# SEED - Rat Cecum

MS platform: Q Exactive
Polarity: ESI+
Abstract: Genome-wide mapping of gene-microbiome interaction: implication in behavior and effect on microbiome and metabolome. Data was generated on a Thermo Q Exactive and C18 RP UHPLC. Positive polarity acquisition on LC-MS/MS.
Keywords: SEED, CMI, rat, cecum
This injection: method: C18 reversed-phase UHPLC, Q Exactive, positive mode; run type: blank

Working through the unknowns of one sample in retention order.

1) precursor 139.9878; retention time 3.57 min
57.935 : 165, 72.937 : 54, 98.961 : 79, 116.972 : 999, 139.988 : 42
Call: Likely inorganic or metal-containing ion.

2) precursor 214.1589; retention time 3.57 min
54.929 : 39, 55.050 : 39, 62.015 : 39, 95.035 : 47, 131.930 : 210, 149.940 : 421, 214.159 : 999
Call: Likely inorganic or metal-containing ion. A better scan would help confirm this.

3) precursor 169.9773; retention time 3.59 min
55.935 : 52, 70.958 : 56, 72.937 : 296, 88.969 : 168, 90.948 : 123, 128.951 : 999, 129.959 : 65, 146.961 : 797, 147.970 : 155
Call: Likely inorganic or metal-containing ion.

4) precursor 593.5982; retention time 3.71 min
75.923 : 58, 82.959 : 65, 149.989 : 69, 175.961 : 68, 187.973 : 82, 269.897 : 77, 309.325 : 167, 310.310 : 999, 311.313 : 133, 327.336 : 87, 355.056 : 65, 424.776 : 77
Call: Tentative formulas, best first: C38H77N2O2+ 0.63. If right, neutral C38H76N2O2, [M+H]+. Assuming C38H77N2O2+: fragments: 327.336 C20H43N2O+, 310.310 C20H40NO+, 309.325 C20H41N2+.

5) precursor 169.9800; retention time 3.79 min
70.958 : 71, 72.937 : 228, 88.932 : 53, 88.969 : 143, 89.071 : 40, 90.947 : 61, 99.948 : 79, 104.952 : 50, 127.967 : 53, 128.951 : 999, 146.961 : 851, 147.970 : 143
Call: Likely inorganic or metal-containing ion.

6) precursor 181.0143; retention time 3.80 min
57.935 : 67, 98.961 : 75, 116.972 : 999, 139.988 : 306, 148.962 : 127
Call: Likely inorganic or metal-containing ion.

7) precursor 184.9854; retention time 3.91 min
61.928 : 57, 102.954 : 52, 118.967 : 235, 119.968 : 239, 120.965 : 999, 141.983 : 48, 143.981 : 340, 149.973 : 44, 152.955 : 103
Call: Likely inorganic or metal-containing ion.

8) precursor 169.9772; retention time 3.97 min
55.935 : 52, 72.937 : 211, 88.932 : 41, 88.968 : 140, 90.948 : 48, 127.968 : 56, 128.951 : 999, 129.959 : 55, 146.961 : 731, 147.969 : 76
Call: Likely inorganic or metal-containing ion.
